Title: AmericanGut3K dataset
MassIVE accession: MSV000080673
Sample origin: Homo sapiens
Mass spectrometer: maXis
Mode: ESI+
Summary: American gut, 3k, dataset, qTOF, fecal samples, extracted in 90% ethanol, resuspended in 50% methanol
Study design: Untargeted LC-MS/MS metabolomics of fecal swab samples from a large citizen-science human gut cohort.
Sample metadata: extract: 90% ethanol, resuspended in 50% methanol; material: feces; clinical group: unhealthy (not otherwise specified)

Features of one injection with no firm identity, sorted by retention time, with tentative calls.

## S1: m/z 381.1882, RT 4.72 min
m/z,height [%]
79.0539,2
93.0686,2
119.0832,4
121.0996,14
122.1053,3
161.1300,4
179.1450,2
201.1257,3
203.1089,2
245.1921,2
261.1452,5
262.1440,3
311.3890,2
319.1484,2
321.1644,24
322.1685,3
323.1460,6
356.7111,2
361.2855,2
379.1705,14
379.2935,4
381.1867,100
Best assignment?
Ion formula probably C18H30NaO7+.
Fragment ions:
79.0539 C6H7+
93.0686 C7H9+
121.0996 C9H13+
201.1257 C14H17O+ loss of C4H13NaO6
261.1452 C14H22NaO3+ loss of C4H8O4
319.1484 C16H24NaO5+ loss of C2H6O2
321.1644 C16H26NaO5+ loss of C2H4O2
381.1867 C18H30NaO7+ precursor

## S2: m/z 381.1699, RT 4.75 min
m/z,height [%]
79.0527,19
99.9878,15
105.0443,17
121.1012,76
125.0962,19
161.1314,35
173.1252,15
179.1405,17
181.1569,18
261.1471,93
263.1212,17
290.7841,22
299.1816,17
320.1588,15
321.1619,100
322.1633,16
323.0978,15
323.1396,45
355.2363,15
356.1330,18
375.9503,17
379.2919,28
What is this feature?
Ion formula probably C23H25O5+. A better scan would help confirm this.

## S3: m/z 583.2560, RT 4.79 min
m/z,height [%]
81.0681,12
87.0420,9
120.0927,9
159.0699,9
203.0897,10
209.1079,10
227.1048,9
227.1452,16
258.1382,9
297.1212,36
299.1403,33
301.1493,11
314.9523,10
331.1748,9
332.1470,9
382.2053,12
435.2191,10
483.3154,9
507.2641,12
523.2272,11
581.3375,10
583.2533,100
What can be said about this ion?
Ion formula probably C33H35N4O6+.
Fragment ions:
120.0927 C9H12+•
203.0897 C9H15O5+
227.1048 C15H15O2+
258.1382 C20H18+•
297.1212 C17H17N2O3+
299.1403 C22H19O+
301.1493 C12H21N4O5+
331.1748 C17H23N4O3+
332.1470 C18H22NO5+
583.2533 C33H35N4O6+ precursor

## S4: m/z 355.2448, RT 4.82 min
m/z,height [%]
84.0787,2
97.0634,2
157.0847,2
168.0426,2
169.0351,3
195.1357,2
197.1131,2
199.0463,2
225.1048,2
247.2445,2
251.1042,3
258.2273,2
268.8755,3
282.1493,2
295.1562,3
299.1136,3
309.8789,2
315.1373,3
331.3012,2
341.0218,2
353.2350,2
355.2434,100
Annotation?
Composition C18H36NaO5+; not identified further. Another ion of the same compound would help confirm this.

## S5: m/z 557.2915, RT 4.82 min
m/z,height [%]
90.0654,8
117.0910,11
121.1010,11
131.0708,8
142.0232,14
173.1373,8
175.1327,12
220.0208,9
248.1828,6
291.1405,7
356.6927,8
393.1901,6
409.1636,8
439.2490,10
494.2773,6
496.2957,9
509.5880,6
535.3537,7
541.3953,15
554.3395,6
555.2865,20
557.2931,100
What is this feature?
Fragments with one fitting formula: 121.1010 C9H13+, 117.0910 C6H13O2+.

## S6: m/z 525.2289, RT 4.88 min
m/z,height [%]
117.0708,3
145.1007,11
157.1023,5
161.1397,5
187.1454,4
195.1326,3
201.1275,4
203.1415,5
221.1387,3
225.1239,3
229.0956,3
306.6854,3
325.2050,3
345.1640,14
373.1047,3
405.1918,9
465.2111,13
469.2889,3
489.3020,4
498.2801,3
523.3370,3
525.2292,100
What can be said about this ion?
Ion formula probably C24H38NaO11+. A better scan would help confirm this.

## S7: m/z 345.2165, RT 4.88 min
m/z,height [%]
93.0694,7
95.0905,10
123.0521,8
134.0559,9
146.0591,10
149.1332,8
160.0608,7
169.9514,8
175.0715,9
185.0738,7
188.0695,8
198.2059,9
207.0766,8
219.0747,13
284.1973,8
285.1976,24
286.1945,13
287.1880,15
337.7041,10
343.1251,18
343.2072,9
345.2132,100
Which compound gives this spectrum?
Ion formula probably C20H29N2O3+. A better scan would help confirm this.

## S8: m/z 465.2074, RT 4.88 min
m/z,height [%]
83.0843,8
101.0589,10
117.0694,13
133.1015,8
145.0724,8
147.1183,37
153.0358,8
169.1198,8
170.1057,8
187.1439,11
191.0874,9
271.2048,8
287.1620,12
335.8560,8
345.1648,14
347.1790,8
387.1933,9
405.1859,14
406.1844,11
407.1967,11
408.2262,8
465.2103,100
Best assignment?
Ion formula probably C22H34NaO9+. A better scan would help confirm this.
Fragment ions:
83.0843 C6H11+
101.0589 C5H9O2+
117.0694 C9H9+
133.1015 C10H13+
169.1198 C8H18NaO2+
271.2048 C19H27O+ loss of C3H7NaO8
345.1648 C18H26NaO5+ loss of C4H8O4
347.1790 C18H28NaO5+ loss of C4H6O4
405.1859 C20H30NaO7+ loss of C2H4O2
465.2103 C22H34NaO9+ precursor

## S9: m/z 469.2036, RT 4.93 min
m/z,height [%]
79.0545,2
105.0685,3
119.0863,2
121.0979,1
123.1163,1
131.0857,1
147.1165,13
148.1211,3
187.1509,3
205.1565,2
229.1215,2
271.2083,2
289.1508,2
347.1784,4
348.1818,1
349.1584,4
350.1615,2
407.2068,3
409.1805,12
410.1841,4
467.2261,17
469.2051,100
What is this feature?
Ion formula probably C21H34NaO10+. A better scan would help confirm this.

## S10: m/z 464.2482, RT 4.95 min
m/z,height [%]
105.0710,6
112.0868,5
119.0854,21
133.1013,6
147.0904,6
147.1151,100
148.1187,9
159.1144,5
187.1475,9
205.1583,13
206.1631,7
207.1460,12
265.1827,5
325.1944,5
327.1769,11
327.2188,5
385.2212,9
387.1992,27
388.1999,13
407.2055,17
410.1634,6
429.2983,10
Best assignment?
Ion formula probably C21H38NO10+.
Fragment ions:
119.0854 C9H11+
133.1013 C10H13+
147.1151 C11H15+
187.1475 C14H19+
205.1583 C14H21O+
327.1769 C17H27O6+ loss of C4H11NO4
385.2212 C20H33O7+ loss of CH5NO3
387.1992 C19H31O8+ loss of C2H7NO2

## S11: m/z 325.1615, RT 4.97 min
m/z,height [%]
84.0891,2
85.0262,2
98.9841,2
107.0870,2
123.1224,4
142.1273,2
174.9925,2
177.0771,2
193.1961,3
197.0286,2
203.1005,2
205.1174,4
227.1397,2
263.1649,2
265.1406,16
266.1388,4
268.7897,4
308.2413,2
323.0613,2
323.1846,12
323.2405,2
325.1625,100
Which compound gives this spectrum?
Ion formula probably C15H26NaO6+.

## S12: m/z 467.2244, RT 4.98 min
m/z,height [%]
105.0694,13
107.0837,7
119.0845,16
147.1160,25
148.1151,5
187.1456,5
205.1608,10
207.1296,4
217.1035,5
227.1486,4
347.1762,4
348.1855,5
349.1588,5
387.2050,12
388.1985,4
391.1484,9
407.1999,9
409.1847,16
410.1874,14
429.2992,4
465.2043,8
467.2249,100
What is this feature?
Ion formula probably C22H36NaO9+. A better scan would help confirm this.

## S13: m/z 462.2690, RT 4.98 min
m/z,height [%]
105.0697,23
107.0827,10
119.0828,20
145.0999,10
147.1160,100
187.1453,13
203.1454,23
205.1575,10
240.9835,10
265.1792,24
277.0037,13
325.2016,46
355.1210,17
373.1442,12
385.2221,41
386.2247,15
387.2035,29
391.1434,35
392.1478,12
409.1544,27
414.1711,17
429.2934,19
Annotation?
Ion formula probably C22H40NO9+. A better scan would help confirm this.

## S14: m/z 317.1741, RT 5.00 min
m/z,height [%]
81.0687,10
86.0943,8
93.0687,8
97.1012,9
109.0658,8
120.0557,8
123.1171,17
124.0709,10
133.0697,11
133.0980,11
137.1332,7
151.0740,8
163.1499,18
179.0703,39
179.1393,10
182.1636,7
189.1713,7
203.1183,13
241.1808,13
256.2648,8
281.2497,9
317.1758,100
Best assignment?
Fragments with one fitting formula: 123.1171 C9H15+, 97.1012 C7H13+, 93.0687 C7H9+, 81.0687 C6H9+.

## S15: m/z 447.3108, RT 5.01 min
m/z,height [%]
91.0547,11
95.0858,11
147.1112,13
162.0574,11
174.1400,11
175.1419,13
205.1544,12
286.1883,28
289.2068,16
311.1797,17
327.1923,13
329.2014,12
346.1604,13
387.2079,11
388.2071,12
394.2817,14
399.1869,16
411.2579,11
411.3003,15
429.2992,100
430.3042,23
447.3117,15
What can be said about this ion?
Ion formula probably C27H43O5+. Some main peaks are unassigned, so the spectrum may be mixed.

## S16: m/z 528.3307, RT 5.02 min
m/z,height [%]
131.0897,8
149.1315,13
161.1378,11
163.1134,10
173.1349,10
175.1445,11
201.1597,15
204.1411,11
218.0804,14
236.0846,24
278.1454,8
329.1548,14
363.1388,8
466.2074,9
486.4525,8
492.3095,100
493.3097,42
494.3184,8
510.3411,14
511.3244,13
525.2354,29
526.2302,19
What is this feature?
Composition C31H46NO6+; not identified further. A better scan would help confirm this. Some main peaks are unassigned, so the spectrum may be mixed.

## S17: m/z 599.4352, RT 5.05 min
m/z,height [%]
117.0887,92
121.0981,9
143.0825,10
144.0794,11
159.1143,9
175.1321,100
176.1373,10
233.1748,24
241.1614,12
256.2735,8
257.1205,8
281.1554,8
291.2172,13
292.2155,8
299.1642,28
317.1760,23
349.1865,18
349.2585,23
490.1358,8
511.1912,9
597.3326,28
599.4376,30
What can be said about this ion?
[M+H]+ of C30H62O11; probably PPG (10), CC(O)COC(C)COC(C)COC(C)COC(C)COC(C)COC(C)COC(C)COC(C)COC(C)CO or a near isomer.

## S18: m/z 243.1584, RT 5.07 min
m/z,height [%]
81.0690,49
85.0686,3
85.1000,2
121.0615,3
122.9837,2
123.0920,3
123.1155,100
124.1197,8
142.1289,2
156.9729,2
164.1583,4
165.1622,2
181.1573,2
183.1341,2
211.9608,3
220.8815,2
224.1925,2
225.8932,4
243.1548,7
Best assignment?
C13H23O4+; most likely C13H22O4 as [M+H]+. No structure assigned. A better scan would help confirm this.
Fragment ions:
81.0690 C6H9+ loss of C7H14O4
123.1155 C9H15+ loss of C4H8O4

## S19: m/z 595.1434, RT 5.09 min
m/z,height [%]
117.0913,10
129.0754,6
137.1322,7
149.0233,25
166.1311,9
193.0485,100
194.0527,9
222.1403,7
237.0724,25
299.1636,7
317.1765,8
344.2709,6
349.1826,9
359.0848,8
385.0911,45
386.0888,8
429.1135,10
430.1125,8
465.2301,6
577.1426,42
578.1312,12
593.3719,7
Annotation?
C30H27O13+; most likely C30H26O13 as [M+H]+. No structure assigned.
Ranked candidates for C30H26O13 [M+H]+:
0.44 O=C(O)c1ccc(C(=O)OCCOC(=O)c2ccc(C(=O)OCCOC(=O)c3ccc(C(=O)OCCO)cc3)cc2)cc1
0.09 O=C(O)c1ccc(C(=O)OCCOCCOCCOC(=O)c2ccc(C(=O)OC(=O)c3cccc(C(=O)O)c3)cc2)cc1
0.47 not listed
Fragment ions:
117.0913 C6H13O2+
137.1322 C10H17+
149.0233 C8H5O3+
193.0485 C10H9O4+
385.0911 C20H17O8+
429.1135 C22H21O9+ loss of C8H6O4

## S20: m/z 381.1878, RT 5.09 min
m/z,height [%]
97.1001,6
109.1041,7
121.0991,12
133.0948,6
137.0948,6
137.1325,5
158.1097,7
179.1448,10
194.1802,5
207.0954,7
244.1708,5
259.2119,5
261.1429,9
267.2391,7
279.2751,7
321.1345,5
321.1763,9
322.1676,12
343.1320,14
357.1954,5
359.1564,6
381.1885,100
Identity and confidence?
Ion formula probably C18H30NaO7+. A better scan would help confirm this.

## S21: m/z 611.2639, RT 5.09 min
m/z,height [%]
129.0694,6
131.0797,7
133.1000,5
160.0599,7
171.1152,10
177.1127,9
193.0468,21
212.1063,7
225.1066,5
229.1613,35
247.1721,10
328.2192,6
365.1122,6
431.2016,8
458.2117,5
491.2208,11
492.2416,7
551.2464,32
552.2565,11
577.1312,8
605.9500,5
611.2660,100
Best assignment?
Ion formula probably C28H44NaO13+. A better scan would help confirm this.

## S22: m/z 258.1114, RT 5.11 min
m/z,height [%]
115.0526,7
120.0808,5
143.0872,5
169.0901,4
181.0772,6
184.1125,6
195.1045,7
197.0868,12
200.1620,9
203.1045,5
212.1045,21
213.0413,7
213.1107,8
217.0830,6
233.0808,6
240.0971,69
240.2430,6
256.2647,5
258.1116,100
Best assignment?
Ion formula probably C15H16NO3+.
